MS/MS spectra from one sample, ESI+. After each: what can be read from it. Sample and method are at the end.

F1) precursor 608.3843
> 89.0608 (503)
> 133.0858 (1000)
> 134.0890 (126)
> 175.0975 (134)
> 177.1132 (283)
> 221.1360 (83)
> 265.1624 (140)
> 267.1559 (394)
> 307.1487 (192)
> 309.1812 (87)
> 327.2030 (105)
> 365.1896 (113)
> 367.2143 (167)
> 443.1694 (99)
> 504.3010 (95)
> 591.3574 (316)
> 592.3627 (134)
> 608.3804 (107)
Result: Likely HO-PEG13-OH, OCCOCCOCCOCCOCCOCCOCCOCCOCCOCCOCCOCCOCCO (C26H54O14, [M+NH4]+). Likely class: Organooxygen compounds. Estimated probability 0.83. RT = 2.9 min.
Peaks: 175.0975 = C8H15O4+; 327.2030 = C14H31O8+ from *OCCOCCOCCOCCOCCOCCOCCO; 504.3010 = C21H46NO12+; 591.3574 = C26H55O14+ (NH3 lost); 608.3804 = precursor
Structure candidates for C26H54O14 [M+NH4]+, most likely first: HO-PEG13-OH, OCCOCCOCCOCCOCCOCCOCCOCCOCCOCCOCCOCCOCCO 0.83; something else 0.17

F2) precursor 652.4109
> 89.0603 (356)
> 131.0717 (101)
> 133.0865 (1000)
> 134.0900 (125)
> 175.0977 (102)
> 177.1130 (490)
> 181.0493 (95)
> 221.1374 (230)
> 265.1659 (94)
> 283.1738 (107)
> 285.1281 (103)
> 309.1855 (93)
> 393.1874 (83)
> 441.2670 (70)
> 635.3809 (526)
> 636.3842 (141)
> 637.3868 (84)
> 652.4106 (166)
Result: Likely HO-PEG14-OH, OCCOCCOCCOCCOCCOCCOCCOCCOCCOCCOCCOCCOCCOCCO (C28H58O15, [M+NH4]+). Likely class: Organooxygen compounds. Estimated probability 0.84. RT = 3.0 min.
Peaks: 89.0603 = C4H9O2+ from *CCOCCO; 175.0977 = C8H15O4+; 181.0493 = C9H9O4+; 221.1374 = C10H21O5+ from *CCOCCOCCOCCOCCO; 265.1659 = C12H25O6+ from *CCOCCOCCOCCOCCOCCO; 283.1738 = C12H27O7+ from *OCCOCCOCCOCCOCCOCCO; 285.1281 = C21H17O+; 309.1855 = C21H25O2+; 652.4106 = precursor
Structure candidates for C28H58O15 [M+NH4]+, most likely first: HO-PEG14-OH, OCCOCCOCCOCCOCCOCCOCCOCCOCCOCCOCCOCCOCCOCCO 0.84; something else 0.16

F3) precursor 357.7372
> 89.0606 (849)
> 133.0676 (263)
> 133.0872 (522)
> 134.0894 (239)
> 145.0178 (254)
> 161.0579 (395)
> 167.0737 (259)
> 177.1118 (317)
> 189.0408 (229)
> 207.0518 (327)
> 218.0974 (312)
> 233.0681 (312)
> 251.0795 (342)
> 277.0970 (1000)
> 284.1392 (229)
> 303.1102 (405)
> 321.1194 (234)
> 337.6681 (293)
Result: Low-mass fragments fit 89.0606 C4H9O2+. Possible markers: 89.0606 (polyethylene glycol unit). No formula scored well. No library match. RT = 3.1 min

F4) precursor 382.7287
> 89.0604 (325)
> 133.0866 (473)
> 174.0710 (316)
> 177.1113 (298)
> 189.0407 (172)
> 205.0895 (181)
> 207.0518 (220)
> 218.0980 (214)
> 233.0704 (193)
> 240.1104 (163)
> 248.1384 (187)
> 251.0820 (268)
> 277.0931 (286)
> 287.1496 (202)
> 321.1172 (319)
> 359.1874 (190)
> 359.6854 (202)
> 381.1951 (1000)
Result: Low-mass fragments fit 89.0604 C4H9O2+. Possible markers: 89.0604 (polyethylene glycol unit). No formula scored well. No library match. RT = 3.1 min

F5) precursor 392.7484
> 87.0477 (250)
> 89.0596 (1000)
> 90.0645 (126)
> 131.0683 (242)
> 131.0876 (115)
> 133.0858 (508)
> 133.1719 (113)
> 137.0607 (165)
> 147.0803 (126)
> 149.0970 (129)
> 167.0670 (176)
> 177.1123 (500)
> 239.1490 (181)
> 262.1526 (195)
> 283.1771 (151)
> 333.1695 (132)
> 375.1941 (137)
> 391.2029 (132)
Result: Low-mass fragments fit 149.0970 C10H13O+, 137.0607 C8H9O2+, 89.0596 C4H9O2+. Possible markers: 89.0596 (polyethylene glycol unit). No formula scored well. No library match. RT = 3.2 min

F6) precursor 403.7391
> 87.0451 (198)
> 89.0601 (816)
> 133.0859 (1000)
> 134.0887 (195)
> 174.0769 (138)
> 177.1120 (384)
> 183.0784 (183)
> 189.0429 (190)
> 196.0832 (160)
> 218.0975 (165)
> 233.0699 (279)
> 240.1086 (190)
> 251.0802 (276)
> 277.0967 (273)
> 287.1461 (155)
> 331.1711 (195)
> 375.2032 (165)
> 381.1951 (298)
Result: Low-mass fragments fit 89.0601 C4H9O2+, 87.0451 C4H7O2+. Possible markers: 89.0601 (polyethylene glycol unit). No formula scored well. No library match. RT = 3.2 min

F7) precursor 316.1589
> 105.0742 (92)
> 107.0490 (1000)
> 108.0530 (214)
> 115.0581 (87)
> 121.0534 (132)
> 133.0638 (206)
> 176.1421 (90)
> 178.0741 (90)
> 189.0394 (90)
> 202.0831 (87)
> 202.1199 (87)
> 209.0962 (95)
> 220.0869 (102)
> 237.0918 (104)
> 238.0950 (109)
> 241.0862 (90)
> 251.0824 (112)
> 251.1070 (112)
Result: No formula scored well. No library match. RT = 3.2 min

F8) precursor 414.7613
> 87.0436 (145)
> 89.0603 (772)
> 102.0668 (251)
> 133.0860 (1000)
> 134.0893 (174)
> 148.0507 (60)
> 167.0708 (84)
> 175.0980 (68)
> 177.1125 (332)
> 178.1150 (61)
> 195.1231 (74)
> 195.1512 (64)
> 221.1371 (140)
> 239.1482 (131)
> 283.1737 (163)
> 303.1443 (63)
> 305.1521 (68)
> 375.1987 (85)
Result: Low-mass fragments fit 89.0603 C4H9O2+, 87.0436 C4H7O2+. Possible markers: 89.0603 (polyethylene glycol unit). No formula scored well. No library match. RT = 3.2 min

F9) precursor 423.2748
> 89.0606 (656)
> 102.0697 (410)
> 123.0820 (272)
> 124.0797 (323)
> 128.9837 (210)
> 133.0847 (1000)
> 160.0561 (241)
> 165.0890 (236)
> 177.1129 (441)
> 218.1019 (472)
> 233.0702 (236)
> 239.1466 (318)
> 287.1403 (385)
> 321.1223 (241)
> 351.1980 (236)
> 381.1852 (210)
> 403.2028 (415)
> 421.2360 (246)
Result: Best ion formula, uncertain: C24H39O6+. Some main peaks are unassigned, so the spectrum may be mixed. RT = 3.3 min

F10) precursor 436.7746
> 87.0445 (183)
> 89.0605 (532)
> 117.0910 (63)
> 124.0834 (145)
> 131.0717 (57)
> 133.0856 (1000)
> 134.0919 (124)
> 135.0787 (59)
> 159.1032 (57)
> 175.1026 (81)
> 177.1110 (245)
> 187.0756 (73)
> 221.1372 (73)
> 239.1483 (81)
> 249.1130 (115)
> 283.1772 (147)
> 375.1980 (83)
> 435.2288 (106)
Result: Low-mass fragments fit 89.0605 C4H9O2+, 87.0445 C4H7O2+. Possible markers: 89.0605 (polyethylene glycol unit). No formula scored well. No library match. RT = 3.3 min

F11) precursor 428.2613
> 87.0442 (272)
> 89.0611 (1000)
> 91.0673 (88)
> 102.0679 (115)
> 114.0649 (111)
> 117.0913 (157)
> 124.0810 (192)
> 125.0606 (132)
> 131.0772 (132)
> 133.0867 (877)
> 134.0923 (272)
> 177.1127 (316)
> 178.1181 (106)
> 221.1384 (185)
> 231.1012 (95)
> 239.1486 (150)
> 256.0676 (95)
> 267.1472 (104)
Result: Low-mass fragments fit 125.0606 C7H9O2+, 87.0442 C4H7O2+. No formula scored well. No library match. RT = 3.3 min

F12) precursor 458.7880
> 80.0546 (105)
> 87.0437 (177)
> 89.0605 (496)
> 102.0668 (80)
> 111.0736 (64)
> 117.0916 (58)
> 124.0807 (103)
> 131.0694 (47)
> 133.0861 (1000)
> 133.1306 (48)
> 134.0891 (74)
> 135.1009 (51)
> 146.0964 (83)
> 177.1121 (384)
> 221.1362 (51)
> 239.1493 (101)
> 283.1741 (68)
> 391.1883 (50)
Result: Low-mass fragments fit 146.0964 C10H12N+, 135.1009 C6H15O3+, 117.0916 C6H13O2+, 89.0605 C4H9O2+, 87.0437 C4H7O2+. Possible markers: 89.0605 (polyethylene glycol unit). No formula scored well. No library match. RT = 3.3 min

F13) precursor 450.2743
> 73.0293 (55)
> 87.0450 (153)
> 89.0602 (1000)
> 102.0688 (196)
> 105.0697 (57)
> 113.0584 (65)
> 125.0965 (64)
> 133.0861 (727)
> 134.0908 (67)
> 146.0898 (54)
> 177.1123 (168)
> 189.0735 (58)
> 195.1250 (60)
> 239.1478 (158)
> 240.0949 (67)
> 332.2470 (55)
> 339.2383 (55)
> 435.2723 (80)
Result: Low-mass fragments fit 125.0965 C8H13O+, 105.0697 C8H9+, 89.0602 C4H9O2+, 87.0450 C4H7O2+, 73.0293 C3H5O2+. Possible markers: 89.0602 (polyethylene glycol unit). No formula scored well. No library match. RT = 3.3 min

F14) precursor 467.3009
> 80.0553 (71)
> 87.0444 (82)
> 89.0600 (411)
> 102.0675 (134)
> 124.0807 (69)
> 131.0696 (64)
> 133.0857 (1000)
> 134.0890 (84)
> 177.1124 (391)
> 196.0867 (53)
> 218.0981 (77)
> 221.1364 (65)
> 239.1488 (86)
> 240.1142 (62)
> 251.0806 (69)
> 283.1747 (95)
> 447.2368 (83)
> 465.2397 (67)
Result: Low-mass fragments fit 89.0600 C4H9O2+, 87.0444 C4H7O2+. Possible markers: 89.0600 (polyethylene glycol unit). No formula scored well. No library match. RT = 3.3 min

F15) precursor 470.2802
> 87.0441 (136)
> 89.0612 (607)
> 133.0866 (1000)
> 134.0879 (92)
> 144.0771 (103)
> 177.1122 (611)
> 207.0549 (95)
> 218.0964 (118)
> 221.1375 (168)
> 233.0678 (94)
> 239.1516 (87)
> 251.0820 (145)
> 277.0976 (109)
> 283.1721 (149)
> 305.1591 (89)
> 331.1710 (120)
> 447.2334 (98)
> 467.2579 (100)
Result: Low-mass fragments fit 87.0441 C4H7O2+. No formula scored well. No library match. RT = 3.3 min

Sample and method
Organism: Homo sapiens
Instrument: maXis
Treatment: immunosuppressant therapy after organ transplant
Material: face skin swab
Side: Left
Extract: methanol 100%
Time: lab visit
Method: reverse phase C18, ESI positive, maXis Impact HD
Clinical group: transplant recipients, chronic illness
Study: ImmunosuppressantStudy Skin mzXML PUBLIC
